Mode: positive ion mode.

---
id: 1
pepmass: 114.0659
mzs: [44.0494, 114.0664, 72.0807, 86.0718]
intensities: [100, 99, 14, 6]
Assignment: [M+H]+ of C4H7N3O, probably Creatinine, CN1CC(=O)NC1=N. Confidence 0.87. Retention 15.7 min. Collision energy 50.
Candidates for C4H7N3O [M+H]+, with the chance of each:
Creatinine, CN1CC(=O)NC1=N 87%
none of these 13%
Annotated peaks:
m/z 44.0494 C2H6N+ (loss of C2H2N2O)
m/z 86.0718 C3H8N3+ (loss of CO)
m/z 114.0664 C4H8N3O+ precursor

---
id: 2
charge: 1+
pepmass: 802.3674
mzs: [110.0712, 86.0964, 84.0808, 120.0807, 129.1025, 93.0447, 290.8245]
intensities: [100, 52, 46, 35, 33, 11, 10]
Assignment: Low-mass fragments fit 129.1025 C6H13N2O+, 120.0807 C8H10N+, 110.0712 C5H8N3+, 93.0447 C5H5N2+, 86.0964 C5H12N+, 84.0808 C5H10N+. Commonly read as 120.0807 (phenylalanine immonium), 110.0712 (histidine immonium), 86.0964 (leucine or isoleucine immonium), though other structures fit. No confident formula. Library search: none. Retention 15.7 min. Collision energy 50.

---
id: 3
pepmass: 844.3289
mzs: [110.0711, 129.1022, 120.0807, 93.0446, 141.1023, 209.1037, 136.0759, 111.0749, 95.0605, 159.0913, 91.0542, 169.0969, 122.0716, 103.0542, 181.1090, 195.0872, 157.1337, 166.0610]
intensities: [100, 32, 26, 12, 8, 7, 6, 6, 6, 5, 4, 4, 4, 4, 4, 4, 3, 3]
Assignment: Low-mass fragments fit 141.1023 C7H13N2O+, 136.0759 C8H10NO+, 129.1022 C6H13N2O+, 120.0807 C8H10N+, 110.0711 C5H8N3+, 95.0605 C5H7N2+, 93.0446 C5H5N2+. Commonly read as 120.0807 (phenylalanine immonium), 110.0711 (histidine immonium), though other structures fit. No confident formula. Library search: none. The spectrum may be mixed. Retention 15.7 min. Collision energy 50.

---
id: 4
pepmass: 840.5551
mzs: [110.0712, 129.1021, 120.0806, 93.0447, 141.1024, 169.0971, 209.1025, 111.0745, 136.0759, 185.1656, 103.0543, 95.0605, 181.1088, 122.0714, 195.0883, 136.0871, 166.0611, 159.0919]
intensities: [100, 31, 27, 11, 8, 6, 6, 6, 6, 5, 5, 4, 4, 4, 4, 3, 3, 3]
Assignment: Low-mass fragments fit 169.0971 C8H13N2O2+, 141.1024 C7H13N2O+, 136.0759 C8H10NO+, 129.1021 C6H13N2O+, 120.0806 C8H10N+, 110.0712 C5H8N3+, 93.0447 C5H5N2+. Commonly read as 120.0806 (phenylalanine immonium), 110.0712 (histidine immonium), though other structures fit. No confident formula. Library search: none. The spectrum may be mixed. Retention 15.7 min. Collision energy 50.

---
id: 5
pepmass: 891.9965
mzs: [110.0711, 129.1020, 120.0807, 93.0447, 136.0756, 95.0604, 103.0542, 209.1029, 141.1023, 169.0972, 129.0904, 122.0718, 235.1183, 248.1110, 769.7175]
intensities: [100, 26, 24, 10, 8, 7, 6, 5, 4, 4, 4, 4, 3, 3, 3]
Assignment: Low-mass fragments fit 136.0756 C8H10NO+, 129.1020 C6H13N2O+, 120.0807 C8H10N+, 110.0711 C5H8N3+, 103.0542 C8H7+, 95.0604 C5H7N2+, 93.0447 C5H5N2+. Commonly read as 120.0807 (phenylalanine immonium), 110.0711 (histidine immonium), though other structures fit. No confident formula. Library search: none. The spectrum may be mixed. Retention 15.7 min. Collision energy 50.

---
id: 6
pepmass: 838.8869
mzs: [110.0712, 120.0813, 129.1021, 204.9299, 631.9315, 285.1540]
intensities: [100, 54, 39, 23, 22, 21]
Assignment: Low-mass fragments fit 129.1021 C6H13N2O+, 110.0712 C5H8N3+. Commonly read as 110.0712 (histidine immonium), though other structures fit. No confident formula. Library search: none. The spectrum may be mixed. Retention 15.7 min. Collision energy 50.

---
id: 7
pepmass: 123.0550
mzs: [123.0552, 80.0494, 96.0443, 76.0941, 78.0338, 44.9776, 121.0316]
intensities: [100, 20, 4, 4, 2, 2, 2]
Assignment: Tentatively Nicotinamide, NC(=O)c1cccnc1 (C6H6N2O, [M+H]+). Confidence 0.69. Retention 15.7 min. Collision energy 50.
Candidates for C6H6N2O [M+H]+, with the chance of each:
Nicotinamide, NC(=O)c1cccnc1 69%
none of these 31%
Annotated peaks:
m/z 78.0338 C5H4N+ (loss of CH3NO)
m/z 80.0494 C5H6N+ (loss of HNCO)
m/z 96.0443 C5H6NO+ (loss of HCN)
m/z 123.0552 C6H7N2O+ precursor

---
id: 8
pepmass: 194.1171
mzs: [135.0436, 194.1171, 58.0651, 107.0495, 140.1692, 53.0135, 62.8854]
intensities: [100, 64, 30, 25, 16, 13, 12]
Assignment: Precursor loses C3H9N to 135.0436. Low-mass fragments fit 107.0495 C7H7O+, 58.0651 C3H8N+. No confident formula. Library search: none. Retention 15.7 min. Collision energy 50.

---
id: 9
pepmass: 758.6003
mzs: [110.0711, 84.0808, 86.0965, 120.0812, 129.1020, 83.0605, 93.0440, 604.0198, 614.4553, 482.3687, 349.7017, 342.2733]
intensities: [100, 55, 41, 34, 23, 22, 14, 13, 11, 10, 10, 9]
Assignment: Low-mass fragments fit 129.1020 C6H13N2O+, 110.0711 C5H8N3+, 86.0965 C5H12N+, 84.0808 C5H10N+, 83.0605 C4H7N2+. Commonly read as 110.0711 (histidine immonium), 86.0965 (leucine or isoleucine immonium), 84.0808 (lysine or pipecolate immonium), though other structures fit. No confident formula. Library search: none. The spectrum may be mixed. Retention 15.7 min. Collision energy 50.

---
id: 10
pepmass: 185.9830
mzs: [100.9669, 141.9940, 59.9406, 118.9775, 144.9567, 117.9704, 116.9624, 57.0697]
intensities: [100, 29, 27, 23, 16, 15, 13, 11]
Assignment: Likely inorganic or metal-containing ion. Confidence 0.80. Retention 15.7 min. Collision energy 50.

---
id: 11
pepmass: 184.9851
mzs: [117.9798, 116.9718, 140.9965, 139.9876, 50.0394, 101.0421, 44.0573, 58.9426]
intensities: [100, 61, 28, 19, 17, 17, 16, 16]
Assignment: Likely inorganic or metal-containing ion. Confidence 0.80. Retention 15.7 min. Collision energy 50.

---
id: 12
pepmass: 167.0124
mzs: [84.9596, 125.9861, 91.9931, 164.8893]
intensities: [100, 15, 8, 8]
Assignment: Likely inorganic or metal-containing ion. Confidence 0.65. Retention 15.7 min. Collision energy 50.

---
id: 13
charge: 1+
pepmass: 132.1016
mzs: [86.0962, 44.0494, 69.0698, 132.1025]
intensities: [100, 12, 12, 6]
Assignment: [M+H]+ of C6H13NO2; probably Leucine, CC(C)CC(N)C(=O)O or a near isomer. Class: Carboxylic acids and derivatives. Confidence 0.82. Retention 15.7 min. Collision energy 50.
Candidates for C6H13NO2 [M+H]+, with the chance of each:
Leucine, CC(C)CC(N)C(=O)O 82%
none of these 18%
Annotated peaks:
m/z 44.0494 C2H6N+ (loss of C4H8O2)
m/z 69.0698 C5H9+ (loss of CH5NO2)
m/z 86.0962 C5H12N+ (loss of CH2O2)
m/z 132.1025 C6H14NO2+ precursor

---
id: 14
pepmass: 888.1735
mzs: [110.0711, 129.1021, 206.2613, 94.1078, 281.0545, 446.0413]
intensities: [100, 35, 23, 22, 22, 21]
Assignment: Low-mass fragments fit 129.1021 C6H13N2O+, 110.0711 C5H8N3+. Commonly read as 110.0711 (histidine immonium), though other structures fit. No confident formula. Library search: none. The spectrum may be mixed. Retention 15.8 min. Collision energy 50.

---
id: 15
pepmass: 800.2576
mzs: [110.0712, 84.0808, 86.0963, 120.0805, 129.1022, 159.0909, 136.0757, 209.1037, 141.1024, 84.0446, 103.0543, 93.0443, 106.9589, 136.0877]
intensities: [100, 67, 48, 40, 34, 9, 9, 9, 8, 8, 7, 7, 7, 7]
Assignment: Low-mass fragments fit 141.1024 C7H13N2O+, 136.0757 C8H10NO+, 129.1022 C6H13N2O+, 120.0805 C8H10N+, 110.0712 C5H8N3+, 103.0543 C8H7+, 93.0443 C5H5N2+, 86.0963 C5H12N+, 84.0808 C5H10N+, 84.0446 C4H6NO+. Commonly read as 120.0805 (phenylalanine immonium), 110.0712 (histidine immonium), 86.0963 (leucine or isoleucine immonium), though other structures fit. No confident formula. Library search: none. The spectrum may be mixed. Retention 15.8 min. Collision energy 50.

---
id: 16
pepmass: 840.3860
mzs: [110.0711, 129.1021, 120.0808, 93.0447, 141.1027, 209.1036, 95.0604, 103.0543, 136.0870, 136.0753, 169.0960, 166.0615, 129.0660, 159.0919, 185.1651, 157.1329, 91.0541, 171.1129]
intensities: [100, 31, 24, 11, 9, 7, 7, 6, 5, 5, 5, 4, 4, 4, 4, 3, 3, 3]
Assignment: Low-mass fragments fit 136.0870 C7H10N3+, 129.1021 C6H13N2O+, 120.0808 C8H10N+, 110.0711 C5H8N3+, 103.0543 C8H7+, 95.0604 C5H7N2+, 93.0447 C5H5N2+. Commonly read as 120.0808 (phenylalanine immonium), 110.0711 (histidine immonium), though other structures fit. No confident formula. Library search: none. The spectrum may be mixed. Retention 15.8 min. Collision energy 50.

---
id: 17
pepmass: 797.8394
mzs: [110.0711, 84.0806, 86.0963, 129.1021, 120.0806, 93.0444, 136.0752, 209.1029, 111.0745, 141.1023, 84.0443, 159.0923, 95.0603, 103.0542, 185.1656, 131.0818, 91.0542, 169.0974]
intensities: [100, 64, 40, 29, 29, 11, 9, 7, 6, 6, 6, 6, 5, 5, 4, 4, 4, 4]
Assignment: Low-mass fragments fit 141.1023 C7H13N2O+, 136.0752 C8H10NO+, 129.1021 C6H13N2O+, 120.0806 C8H10N+, 110.0711 C5H8N3+, 95.0603 C5H7N2+, 93.0444 C5H5N2+, 86.0963 C5H12N+, 84.0806 C5H10N+, 84.0443 C4H6NO+. Commonly read as 120.0806 (phenylalanine immonium), 110.0711 (histidine immonium), 86.0963 (leucine or isoleucine immonium), though other structures fit. No confident formula. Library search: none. The spectrum may be mixed. Retention 15.8 min. Collision energy 50.

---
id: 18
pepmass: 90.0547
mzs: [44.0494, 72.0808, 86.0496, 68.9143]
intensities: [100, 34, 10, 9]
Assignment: C3H8NO2+; most likely C3H7NO2 as [M+H]+. No structure assigned. Confidence 0.83. Retention 15.8 min. Collision energy 50.
Candidates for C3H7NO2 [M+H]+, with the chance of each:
Sarcosine, CNCC(=O)O 34%
none of these 66%
Annotated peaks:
m/z 44.0494 C2H6N+ (loss of CH2O2)

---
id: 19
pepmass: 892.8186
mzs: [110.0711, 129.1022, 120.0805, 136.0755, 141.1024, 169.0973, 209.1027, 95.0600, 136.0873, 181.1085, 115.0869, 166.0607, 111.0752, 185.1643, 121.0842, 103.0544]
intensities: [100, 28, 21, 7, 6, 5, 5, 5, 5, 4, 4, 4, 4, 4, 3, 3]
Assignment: Low-mass fragments fit 169.0973 C8H13N2O2+, 141.1024 C7H13N2O+, 136.0755 C8H10NO+, 129.1022 C6H13N2O+, 120.0805 C8H10N+, 110.0711 C5H8N3+. Commonly read as 120.0805 (phenylalanine immonium), 110.0711 (histidine immonium), though other structures fit. No confident formula. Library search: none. The spectrum may be mixed. Retention 15.8 min. Collision energy 50.

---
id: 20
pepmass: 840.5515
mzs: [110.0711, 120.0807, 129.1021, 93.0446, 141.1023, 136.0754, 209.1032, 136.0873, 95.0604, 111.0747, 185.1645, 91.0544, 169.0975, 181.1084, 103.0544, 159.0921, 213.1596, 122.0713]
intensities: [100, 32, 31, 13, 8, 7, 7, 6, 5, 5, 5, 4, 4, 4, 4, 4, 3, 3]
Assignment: Low-mass fragments fit 141.1023 C7H13N2O+, 136.0754 C8H10NO+, 129.1021 C6H13N2O+, 120.0807 C8H10N+, 110.0711 C5H8N3+, 95.0604 C5H7N2+, 93.0446 C5H5N2+. Commonly read as 120.0807 (phenylalanine immonium), 110.0711 (histidine immonium), though other structures fit. No confident formula. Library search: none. The spectrum may be mixed. Retention 15.8 min. Collision energy 50.

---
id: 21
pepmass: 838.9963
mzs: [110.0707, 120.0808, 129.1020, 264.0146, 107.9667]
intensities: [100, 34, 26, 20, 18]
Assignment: Low-mass fragments fit 129.1020 C6H13N2O+, 120.0808 C8H10N+, 110.0707 C5H8N3+. Commonly read as 120.0808 (phenylalanine immonium), 110.0707 (histidine immonium), though other structures fit. No confident formula. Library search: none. The spectrum may be mixed. Retention 15.8 min. Collision energy 50.

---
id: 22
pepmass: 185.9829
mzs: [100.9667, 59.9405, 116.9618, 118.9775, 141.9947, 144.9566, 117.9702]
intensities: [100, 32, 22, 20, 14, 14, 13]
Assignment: Likely inorganic or metal-containing ion. Confidence 0.80. Retention 15.8 min. Collision energy 50.

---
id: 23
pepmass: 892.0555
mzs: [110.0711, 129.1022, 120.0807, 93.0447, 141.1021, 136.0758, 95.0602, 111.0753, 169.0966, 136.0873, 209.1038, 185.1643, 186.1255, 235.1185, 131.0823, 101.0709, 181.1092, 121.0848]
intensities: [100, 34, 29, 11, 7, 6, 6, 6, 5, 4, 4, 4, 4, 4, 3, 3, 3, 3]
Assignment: Low-mass fragments fit 141.1021 C7H13N2O+, 136.0758 C8H10NO+, 129.1022 C6H13N2O+, 120.0807 C8H10N+, 110.0711 C5H8N3+, 95.0602 C5H7N2+, 93.0447 C5H5N2+. Commonly read as 120.0807 (phenylalanine immonium), 110.0711 (histidine immonium), though other structures fit. No confident formula. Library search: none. Retention 15.8 min. Collision energy 50.

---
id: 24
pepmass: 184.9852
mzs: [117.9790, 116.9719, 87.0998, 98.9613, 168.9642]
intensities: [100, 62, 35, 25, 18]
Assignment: Likely inorganic or metal-containing ion. Confidence 0.65. Retention 15.8 min. Collision energy 50.

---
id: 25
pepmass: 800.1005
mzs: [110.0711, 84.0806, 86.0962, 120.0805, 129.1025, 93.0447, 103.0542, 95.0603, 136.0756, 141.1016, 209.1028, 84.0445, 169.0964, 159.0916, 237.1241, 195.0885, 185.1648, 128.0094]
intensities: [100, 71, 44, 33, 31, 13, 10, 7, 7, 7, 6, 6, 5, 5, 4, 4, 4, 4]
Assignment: Low-mass fragments fit 136.0756 C8H10NO+, 129.1025 C6H13N2O+, 120.0805 C8H10N+, 110.0711 C5H8N3+, 103.0542 C8H7+, 95.0603 C5H7N2+, 93.0447 C5H5N2+, 86.0962 C5H12N+, 84.0806 C5H10N+, 84.0445 C4H6NO+. Commonly read as 120.0805 (phenylalanine immonium), 110.0711 (histidine immonium), 86.0962 (leucine or isoleucine immonium), though other structures fit. No confident formula. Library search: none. The spectrum may be mixed. Retention 15.8 min. Collision energy 50.

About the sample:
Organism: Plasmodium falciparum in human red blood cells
Acquired on: Thermo Orbitrap Exploris 240
This injection: health: infected; material: red blood cells; strain: PfD7-GFP; time: 12 h; dose: 41 µM; chromatography: HILIC; Atlantis Premier BEH Z-HILIC (100 x 2.1mm, 1.7um)
Title: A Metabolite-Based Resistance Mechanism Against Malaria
